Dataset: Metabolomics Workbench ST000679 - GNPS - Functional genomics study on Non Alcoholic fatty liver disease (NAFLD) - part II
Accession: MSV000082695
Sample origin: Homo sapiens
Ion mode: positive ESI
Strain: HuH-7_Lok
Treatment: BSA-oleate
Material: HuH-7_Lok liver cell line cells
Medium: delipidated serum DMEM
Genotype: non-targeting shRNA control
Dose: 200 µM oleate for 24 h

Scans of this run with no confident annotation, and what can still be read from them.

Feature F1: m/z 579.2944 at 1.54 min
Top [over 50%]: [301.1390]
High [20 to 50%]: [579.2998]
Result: Tentative composition C32H44NaO8+. This scan alone may not settle the call. Estimated probability 0.73.
Assigned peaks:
- m/z 301.1390 C16H22NaO4+

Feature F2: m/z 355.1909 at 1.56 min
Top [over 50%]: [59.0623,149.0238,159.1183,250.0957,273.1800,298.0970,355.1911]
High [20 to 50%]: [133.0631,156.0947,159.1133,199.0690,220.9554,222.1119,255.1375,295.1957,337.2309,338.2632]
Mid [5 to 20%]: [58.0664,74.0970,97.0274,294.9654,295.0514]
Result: Fragments with one fitting formula: 74.0970 C4H12N+, 58.0664 C3H8N+. Formula: undetermined. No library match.

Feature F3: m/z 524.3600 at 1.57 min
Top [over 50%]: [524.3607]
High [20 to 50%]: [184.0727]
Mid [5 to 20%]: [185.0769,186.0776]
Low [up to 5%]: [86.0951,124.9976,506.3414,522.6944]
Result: Tentative composition C26H53NO7P+. The selected precursor is its M+2 isotope peak. Estimated probability 0.82.

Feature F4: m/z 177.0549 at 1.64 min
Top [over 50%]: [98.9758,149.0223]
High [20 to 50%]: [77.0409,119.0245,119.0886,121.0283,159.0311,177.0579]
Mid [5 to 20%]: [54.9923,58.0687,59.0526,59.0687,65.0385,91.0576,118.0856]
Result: Fragments with one fitting formula: 65.0385 C5H5+. Formula: undetermined. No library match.

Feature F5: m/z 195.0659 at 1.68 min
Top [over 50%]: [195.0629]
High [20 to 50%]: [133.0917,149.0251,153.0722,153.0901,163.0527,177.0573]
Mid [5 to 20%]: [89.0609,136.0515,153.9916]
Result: Neutral losses: C2H6O to 149.0251. Fragments with one fitting formula: 89.0609 C4H9O2+. Commonly read as 89.0609 (polyethylene glycol unit), though other structures fit. Formula: undetermined. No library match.

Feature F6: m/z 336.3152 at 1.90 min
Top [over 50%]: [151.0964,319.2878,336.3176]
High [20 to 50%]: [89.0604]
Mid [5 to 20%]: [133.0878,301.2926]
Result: Neutral losses: NH3 to 319.2878. Fragments with one fitting formula: 89.0604 C4H9O2+. Commonly read as 89.0604 (polyethylene glycol unit), though other structures fit. Formula: undetermined. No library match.

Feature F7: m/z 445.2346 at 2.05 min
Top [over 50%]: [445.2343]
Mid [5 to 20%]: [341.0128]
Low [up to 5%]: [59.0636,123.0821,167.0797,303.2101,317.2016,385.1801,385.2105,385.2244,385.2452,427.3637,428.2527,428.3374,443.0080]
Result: The ion is C24H38KO5+. Another ion of the same compound would help confirm this.

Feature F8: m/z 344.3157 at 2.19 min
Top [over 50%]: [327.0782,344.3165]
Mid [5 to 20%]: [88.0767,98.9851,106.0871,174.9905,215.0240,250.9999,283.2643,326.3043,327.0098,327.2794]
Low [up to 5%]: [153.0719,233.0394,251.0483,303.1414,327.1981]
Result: The ion is C20H42NO3+.

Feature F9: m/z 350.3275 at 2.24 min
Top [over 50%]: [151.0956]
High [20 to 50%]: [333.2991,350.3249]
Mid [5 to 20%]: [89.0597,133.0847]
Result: Tentatively 2-[2-(2-tridecoxyethoxy)ethoxy]ethanol, CCCCCCCCCCCCCOCCOCCOCCO or a related isomer (C19H40O4, [M+NH4]+). Class: Organooxygen compounds. Estimated probability 0.51.
Assigned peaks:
- m/z 151.0956 C6H15O4+
- m/z 333.2991 C19H41O4+ (NH3 lost)
- m/z 350.3249 precursor
Structure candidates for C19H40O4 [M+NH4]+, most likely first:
- 2-[2-(2-tridecoxyethoxy)ethoxy]ethanol, CCCCCCCCCCCCCOCCOCCOCCO 0.51
- other 0.49

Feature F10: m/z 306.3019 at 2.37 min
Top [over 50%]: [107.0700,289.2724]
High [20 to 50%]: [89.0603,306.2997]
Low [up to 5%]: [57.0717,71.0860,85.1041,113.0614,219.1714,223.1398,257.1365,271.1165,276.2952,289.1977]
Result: Fragments with one fitting formula: 107.0700 C4H11O3+, 89.0603 C4H9O2+. Commonly read as 89.0603 (polyethylene glycol unit), though other structures fit. Formula: undetermined. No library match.

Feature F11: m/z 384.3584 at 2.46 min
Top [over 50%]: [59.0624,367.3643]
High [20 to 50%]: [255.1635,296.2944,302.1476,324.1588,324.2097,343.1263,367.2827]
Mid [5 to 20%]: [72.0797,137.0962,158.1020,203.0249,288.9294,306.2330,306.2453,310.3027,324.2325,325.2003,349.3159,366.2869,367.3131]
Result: Fragments with one fitting formula: 72.0797 C4H10N+. Formula: undetermined. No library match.

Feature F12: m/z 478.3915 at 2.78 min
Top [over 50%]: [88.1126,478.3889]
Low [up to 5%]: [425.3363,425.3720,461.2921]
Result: Fragments with one fitting formula: 88.1126 C5H14N+. Formula candidates: C29H52NO4+, score 0.14. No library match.

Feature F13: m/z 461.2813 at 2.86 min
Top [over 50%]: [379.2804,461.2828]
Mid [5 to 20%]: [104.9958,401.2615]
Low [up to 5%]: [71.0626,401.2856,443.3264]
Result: Neutral losses: C2H4O2 to 401.2615. Formula candidates: C26H41N2O3S+, score 0.11. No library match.

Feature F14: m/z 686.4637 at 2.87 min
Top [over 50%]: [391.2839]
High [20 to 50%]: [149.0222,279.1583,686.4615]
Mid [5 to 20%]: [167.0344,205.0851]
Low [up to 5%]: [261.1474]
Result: Formula candidates: C40H64NO8+, score 0.14. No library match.

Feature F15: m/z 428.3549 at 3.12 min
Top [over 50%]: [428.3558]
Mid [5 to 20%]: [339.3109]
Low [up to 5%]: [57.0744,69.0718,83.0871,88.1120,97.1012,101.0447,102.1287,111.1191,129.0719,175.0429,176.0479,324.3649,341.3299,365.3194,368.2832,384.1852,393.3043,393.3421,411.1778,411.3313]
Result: Neutral losses: NH3 to 411.3313. Fragments with one fitting formula: 102.1287 C6H16N+, 97.1012 C7H13+, 88.1120 C5H14N+. Formula: undetermined. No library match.
